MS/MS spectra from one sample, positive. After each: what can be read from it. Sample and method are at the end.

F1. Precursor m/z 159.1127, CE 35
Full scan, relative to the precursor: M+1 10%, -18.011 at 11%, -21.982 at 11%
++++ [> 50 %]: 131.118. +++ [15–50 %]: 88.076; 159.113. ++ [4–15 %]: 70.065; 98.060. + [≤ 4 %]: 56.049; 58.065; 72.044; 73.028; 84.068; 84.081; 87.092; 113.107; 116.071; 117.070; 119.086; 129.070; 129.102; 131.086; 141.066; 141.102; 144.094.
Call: Likely 4-(2-hydroxyethyl)piperazine-1-carbaldehyde, O=CN1CCN(CCO)CC1 (C7H14N2O2, [M+H]+). Class: Diazinanes. Eluted at 831 s.
Annotated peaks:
- 159.113 = precursor
- 131.118 = C6H15N2O+ (CO lost)
- 98.060 = C5H8NO+ (C2H7NO lost)
- 88.076 = C4H10NO+ (C3H5NO lost)
- 70.065 = C4H8N+ (C3H7NO2 lost)
Candidates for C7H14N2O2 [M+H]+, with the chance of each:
- 4-(2-hydroxyethyl)piperazine-1-carbaldehyde, O=CN1CCN(CCO)CC1 (74%)
- 1-(2-hydroxyethyl)-3-methylpiperazin-2-one, CC1NCCN(CCO)C1=O (3%)
- not listed (23%)

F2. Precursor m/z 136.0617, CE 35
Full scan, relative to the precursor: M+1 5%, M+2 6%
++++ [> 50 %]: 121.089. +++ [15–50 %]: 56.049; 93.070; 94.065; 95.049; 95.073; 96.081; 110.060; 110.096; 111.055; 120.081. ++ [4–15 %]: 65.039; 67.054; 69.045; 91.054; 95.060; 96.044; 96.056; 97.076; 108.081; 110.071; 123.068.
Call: The ion is C5H6N5+. A better scan would help confirm this. Some main peaks are unassigned, so the spectrum may be mixed. Eluted at 832 s.

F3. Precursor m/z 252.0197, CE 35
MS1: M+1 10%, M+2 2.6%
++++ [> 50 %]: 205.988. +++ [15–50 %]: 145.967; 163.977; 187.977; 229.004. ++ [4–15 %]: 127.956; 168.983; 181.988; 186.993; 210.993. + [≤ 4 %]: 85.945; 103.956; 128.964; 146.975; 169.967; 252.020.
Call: Reads as inorganic or metal-containing ion. Eluted at 833 s.

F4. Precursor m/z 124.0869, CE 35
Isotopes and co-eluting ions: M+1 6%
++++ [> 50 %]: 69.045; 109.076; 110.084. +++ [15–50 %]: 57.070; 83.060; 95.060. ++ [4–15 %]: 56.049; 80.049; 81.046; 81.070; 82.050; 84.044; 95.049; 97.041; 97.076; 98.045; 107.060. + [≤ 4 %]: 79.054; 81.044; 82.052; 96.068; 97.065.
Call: The ion is C6H10N3+. Eluted at 833 s.

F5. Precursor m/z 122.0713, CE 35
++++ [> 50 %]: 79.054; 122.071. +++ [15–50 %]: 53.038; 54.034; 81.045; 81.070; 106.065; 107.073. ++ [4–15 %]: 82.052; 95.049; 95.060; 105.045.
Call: Ion C6H8N3+, likely [M+H]+ of C6H7N3; structure open. The spectrum may be mixed. Eluted at 833 s.

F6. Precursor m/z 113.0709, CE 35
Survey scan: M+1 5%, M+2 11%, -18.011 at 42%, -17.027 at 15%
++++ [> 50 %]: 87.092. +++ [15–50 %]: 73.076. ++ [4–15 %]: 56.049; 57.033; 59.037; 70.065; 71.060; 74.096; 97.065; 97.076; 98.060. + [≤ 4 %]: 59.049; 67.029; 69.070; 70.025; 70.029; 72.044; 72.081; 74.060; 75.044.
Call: Best ion formula, uncertain: C5H9N2O+. Some main peaks are unassigned, so the spectrum may be mixed. Eluted at 834 s.

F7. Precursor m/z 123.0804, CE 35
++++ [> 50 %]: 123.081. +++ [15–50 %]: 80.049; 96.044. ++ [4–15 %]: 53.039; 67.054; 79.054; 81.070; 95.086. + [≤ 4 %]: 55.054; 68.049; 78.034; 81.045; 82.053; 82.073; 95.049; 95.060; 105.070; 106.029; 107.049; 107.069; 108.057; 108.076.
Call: Best ion formula, uncertain: C8H11O+. The call may need more than this one scan. The spectrum may be mixed. Eluted at 834 s.

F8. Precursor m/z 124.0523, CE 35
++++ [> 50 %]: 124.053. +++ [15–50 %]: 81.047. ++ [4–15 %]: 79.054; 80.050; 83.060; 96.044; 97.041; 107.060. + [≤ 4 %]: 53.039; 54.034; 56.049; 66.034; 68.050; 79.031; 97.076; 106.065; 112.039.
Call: Losses from the precursor: HNCO to 81.047. Low-mass fragments fit 96.044 C5H6NO+, 80.050 C5H6N+, 79.054 C6H7+, 56.049 C3H6N+, 54.034 C3H4N+, 53.039 C4H5+. Formula candidates: C3H11NO2P+ 0.10. The spectrum may be mixed. Eluted at 834 s.

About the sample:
Organism or sample type: Homo sapiens
MS platform: Thermo Orbitrap Fusion Lumos Tribrid
Clinical group: leukemia
Method: HILIC positive mode
Material: pre-infusion CD19 CAR-T cells
Sample metadata: sample source: CAR-T cells; outcome: Short term responders
Study: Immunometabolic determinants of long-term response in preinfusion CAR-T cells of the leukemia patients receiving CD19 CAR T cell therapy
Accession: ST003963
